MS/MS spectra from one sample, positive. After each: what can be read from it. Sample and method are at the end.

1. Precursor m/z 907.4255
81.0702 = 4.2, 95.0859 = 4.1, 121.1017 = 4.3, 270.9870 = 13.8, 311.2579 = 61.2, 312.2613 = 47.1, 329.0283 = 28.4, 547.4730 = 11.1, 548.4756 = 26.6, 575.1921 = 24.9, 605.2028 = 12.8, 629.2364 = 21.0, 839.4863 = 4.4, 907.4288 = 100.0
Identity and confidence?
Small ions: 121.1017 C9H13+, 95.0859 C7H11+, 81.0702 C6H9+. tR 758 s.

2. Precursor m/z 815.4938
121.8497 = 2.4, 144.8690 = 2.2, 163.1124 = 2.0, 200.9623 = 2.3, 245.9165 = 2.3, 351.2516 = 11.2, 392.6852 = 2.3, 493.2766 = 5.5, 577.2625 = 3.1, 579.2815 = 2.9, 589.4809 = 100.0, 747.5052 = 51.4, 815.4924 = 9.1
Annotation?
Ion formula probably C44H72NaO12+. Confidence 0.54. tR 773 s.
Fragment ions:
351.2516 C19H36NaO4+
493.2766 C25H42NaO8+
589.4809 C35H66NaO5+
815.4924 precursor
Ranked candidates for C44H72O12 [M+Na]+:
Tetranactin, CCC1CC2CCC(O2)C(C)C(=O)OC(CC)CC2CCC(O2)C(C)C(=O)OC(CC)CC2CCC(O2)C(C)C(=O)OC(CC)CC2CCC(O2)C(C)C(=O)O1 0.08
CCC1CC2CCC(O2)C(C)C(=O)OC(C)CC2CCC(O2)C(C)C(=O)OC(C(C)C)CC2CCC(O2)C(C)C(=O)OC(CC)CC2CCC(O2)C(C)C(=O)O1 0.04
something else 0.88

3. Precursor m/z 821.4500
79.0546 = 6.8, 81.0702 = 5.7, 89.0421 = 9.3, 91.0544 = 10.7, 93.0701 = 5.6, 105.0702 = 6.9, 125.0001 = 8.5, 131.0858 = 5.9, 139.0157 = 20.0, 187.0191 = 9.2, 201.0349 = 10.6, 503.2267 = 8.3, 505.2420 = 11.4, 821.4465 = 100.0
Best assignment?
Small ions: 131.0858 C10H11+, 105.0702 C8H9+, 93.0701 C7H9+, 91.0544 C7H7+, 81.0702 C6H9+, 79.0546 C6H7+. Possible markers: 91.0544 (benzyl or tropylium). tR 632 s.

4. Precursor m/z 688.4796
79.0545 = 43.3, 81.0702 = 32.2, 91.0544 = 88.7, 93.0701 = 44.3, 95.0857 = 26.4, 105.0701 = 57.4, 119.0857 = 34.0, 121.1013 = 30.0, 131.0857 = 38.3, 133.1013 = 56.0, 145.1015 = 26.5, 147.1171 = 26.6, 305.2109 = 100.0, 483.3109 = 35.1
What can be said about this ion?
Ion formula probably C40H66NO8+. Confidence 0.73. tR 662 s.
Fragment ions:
79.0545 C6H7+
81.0702 C6H9+
91.0544 C7H7+
93.0701 C7H9+
95.0857 C7H11+
105.0701 C8H9+
119.0857 C9H11+
121.1013 C9H13+
131.0857 C10H11+
133.1013 C10H13+
145.1015 C11H13+
147.1171 C11H15+
305.2109 C19H29O3+
483.3109 C30H43O5+

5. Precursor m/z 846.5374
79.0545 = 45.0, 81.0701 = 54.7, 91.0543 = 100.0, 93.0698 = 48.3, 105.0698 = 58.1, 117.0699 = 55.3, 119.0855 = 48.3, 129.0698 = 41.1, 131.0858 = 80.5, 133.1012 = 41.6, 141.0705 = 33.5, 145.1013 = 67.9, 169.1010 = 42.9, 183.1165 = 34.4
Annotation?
Ion formula probably C47H76NO12+. Confidence 0.60. tR 667 s.
Fragment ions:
79.0545 C6H7+
81.0701 C6H9+
91.0543 C7H7+
93.0698 C7H9+
105.0698 C8H9+
117.0699 C9H9+
119.0855 C9H11+
129.0698 C10H9+
131.0858 C10H11+
133.1012 C10H13+
141.0705 C11H9+
145.1013 C11H13+
169.1010 C13H13+
183.1165 C14H15+

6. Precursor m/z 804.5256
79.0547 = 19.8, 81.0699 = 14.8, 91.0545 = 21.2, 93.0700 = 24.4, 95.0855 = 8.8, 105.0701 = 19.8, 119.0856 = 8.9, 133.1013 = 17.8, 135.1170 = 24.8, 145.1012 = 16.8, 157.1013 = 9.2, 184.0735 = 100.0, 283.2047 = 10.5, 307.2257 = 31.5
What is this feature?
Small ions: 157.1013 C12H13+, 145.1012 C11H13+, 135.1170 C10H15+, 133.1013 C10H13+, 119.0856 C9H11+, 105.0701 C8H9+, 95.0855 C7H11+, 93.0700 C7H9+, 91.0545 C7H7+, 81.0699 C6H9+, 79.0547 C6H7+. Possible markers: 91.0545 (benzyl or tropylium). tR 669 s.

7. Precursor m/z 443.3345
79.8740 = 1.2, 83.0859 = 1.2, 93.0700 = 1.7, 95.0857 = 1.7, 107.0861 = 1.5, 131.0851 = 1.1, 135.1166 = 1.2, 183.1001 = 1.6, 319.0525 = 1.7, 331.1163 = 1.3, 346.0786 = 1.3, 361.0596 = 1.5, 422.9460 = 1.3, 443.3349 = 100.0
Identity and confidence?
Ion C23H48NaO6+, likely [M+Na]+ of C23H48O6; structure open. This ion alone may not settle the call. Confidence 0.86. tR 665 s.
Fragment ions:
83.0859 C6H11+
93.0700 C7H9+
95.0857 C7H11+
107.0861 C8H11+
131.0851 C10H11+
135.1166 C10H15+
183.1001 C8H16NaO3+
443.3349 precursor

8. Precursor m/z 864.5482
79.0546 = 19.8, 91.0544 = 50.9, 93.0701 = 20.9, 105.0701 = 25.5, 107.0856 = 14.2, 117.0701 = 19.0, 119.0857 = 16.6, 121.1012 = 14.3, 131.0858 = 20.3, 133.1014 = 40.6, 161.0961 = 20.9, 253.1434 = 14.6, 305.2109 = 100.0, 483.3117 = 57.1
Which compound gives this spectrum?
Small ions: 133.1014 C10H13+, 131.0858 C10H11+, 121.1012 C9H13+, 119.0857 C9H11+, 117.0701 C9H9+, 107.0856 C8H11+, 105.0701 C8H9+, 93.0701 C7H9+, 91.0544 C7H7+, 79.0546 C6H7+. Possible markers: 91.0544 (benzyl or tropylium). tR 659 s.

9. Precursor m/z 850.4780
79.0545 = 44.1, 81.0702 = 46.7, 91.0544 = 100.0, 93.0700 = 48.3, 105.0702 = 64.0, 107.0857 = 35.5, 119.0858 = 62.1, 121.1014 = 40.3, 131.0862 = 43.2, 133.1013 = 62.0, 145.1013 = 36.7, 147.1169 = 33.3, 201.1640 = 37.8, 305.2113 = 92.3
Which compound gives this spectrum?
Small ions: 147.1169 C11H15+, 145.1013 C11H13+, 133.1013 C10H13+, 131.0862 C10H11+, 121.1014 C9H13+, 119.0858 C9H11+, 107.0857 C8H11+, 105.0702 C8H9+, 93.0700 C7H9+, 91.0544 C7H7+, 81.0702 C6H9+, 79.0545 C6H7+. Possible markers: 91.0544 (benzyl or tropylium). tR 780 s.

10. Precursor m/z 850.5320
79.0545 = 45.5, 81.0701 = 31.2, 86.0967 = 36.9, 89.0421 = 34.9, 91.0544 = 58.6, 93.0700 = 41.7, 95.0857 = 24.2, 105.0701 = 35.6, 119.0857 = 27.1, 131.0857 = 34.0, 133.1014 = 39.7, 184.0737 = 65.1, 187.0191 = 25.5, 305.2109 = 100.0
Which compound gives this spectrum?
Small ions: 133.1014 C10H13+, 131.0857 C10H11+, 119.0857 C9H11+, 105.0701 C8H9+, 95.0857 C7H11+, 93.0700 C7H9+, 91.0544 C7H7+, 86.0967 C5H12N+, 81.0701 C6H9+, 79.0545 C6H7+. Possible markers: 91.0544 (benzyl or tropylium). tR 646 s.

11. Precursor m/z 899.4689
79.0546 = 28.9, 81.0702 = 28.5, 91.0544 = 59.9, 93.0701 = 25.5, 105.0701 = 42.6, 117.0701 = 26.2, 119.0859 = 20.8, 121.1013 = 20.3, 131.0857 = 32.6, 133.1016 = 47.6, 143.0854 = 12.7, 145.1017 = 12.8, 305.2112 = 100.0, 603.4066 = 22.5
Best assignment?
Small ions: 145.1017 C11H13+, 143.0854 C11H11+, 133.1016 C10H13+, 131.0857 C10H11+, 121.1013 C9H13+, 119.0859 C9H11+, 117.0701 C9H9+, 105.0701 C8H9+, 93.0701 C7H9+, 91.0544 C7H7+, 81.0702 C6H9+, 79.0546 C6H7+. Possible markers: 91.0544 (benzyl or tropylium). tR 656 s.

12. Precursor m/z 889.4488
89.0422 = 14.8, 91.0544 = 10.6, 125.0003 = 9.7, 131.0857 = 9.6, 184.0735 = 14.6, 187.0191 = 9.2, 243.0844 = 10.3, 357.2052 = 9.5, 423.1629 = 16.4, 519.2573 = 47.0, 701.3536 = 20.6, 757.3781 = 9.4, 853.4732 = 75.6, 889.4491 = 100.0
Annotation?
Precursor loses HCl to 853.4732. Small ions: 131.0857 C10H11+, 91.0544 C7H7+. tR 639 s.

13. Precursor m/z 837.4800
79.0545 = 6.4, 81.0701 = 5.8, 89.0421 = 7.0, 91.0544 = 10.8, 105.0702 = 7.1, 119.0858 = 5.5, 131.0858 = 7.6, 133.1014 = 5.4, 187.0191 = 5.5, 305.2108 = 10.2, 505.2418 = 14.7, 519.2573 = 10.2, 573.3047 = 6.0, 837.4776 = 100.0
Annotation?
Small ions: 133.1014 C10H13+, 131.0858 C10H11+, 119.0858 C9H11+, 105.0702 C8H9+, 91.0544 C7H7+, 81.0701 C6H9+, 79.0545 C6H7+. Possible markers: 91.0544 (benzyl or tropylium). tR 650 s.

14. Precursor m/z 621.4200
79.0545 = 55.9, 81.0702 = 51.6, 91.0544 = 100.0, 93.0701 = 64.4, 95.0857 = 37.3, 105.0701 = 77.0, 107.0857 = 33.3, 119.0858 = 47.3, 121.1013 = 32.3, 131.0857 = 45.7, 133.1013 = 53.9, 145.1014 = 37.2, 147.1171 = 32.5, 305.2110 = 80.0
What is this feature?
Formula candidates: C32H61O11+, score 0.78. The first would be C32H60O11 as [M+H]+. Assuming C32H61O11+: main product ions: 305.2110 C19H29O3+, 147.1171 C11H15+, 145.1014 C11H13+, 133.1013 C10H13+, 131.0857 C10H11+, 121.1013 C9H13+, 119.0858 C9H11+, 107.0857 C8H11+, 105.0701 C8H9+, 95.0857 C7H11+, 93.0701 C7H9+, 91.0544 C7H7+, 81.0702 C6H9+, 79.0545 C6H7+. tR 642 s.

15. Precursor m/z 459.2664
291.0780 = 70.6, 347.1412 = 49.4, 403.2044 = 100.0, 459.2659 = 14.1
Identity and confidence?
Ion formula probably C27H40O4P+. Confidence 0.54. tR 681 s.
Fragment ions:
291.0780 C15H16O4P+
347.1412 C19H24O4P+
403.2044 C23H32O4P+
459.2659 precursor

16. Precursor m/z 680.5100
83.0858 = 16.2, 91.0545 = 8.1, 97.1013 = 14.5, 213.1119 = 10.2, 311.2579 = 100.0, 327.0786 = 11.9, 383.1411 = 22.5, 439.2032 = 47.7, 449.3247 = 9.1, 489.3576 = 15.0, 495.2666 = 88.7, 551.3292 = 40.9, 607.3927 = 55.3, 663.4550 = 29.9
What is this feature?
Ion formula probably C39H70NO8+. Much of the strong signal is not assigned to this ion. tR 688 s.

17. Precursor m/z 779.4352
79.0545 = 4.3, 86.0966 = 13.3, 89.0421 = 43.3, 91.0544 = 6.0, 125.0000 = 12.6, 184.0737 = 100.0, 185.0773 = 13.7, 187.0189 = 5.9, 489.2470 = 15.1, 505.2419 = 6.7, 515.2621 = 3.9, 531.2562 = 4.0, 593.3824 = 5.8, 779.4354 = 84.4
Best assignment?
Small ions: 91.0544 C7H7+, 86.0966 C5H12N+. tR 647 s.

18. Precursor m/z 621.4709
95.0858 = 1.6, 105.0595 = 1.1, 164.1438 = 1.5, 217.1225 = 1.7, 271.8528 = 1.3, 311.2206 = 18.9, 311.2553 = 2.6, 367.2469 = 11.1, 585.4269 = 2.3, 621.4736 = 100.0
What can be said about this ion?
Small ions: 164.1438 C11H18N+, 95.0858 C7H11+. tR 723 s.

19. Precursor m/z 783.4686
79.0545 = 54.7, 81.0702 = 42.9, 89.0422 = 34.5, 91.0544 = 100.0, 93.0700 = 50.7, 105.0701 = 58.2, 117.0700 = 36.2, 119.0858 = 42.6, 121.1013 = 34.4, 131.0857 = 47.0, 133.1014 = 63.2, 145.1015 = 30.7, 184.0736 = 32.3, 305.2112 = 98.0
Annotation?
Small ions: 145.1015 C11H13+, 133.1014 C10H13+, 131.0857 C10H11+, 121.1013 C9H13+, 119.0858 C9H11+, 117.0700 C9H9+, 105.0701 C8H9+, 93.0700 C7H9+, 91.0544 C7H7+, 81.0702 C6H9+, 79.0545 C6H7+. Possible markers: 91.0544 (benzyl or tropylium). tR 650 s.

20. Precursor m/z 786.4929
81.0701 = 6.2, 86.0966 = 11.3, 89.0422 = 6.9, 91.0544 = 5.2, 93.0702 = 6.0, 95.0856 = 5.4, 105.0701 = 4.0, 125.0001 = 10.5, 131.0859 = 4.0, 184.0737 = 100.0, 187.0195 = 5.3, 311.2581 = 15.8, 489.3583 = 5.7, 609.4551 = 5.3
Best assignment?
Small ions: 95.0856 C7H11+, 93.0702 C7H9+, 91.0544 C7H7+, 86.0966 C5H12N+, 81.0701 C6H9+. tR 635 s.

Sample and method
Source: Pseudo-nitzschia delicatissima
Mass spectrometer: Q-Exactive
Material: culture dissolved organic matter
Extract: unfiltered
Project: Pseudonitzschia Metabolomes
Keywords: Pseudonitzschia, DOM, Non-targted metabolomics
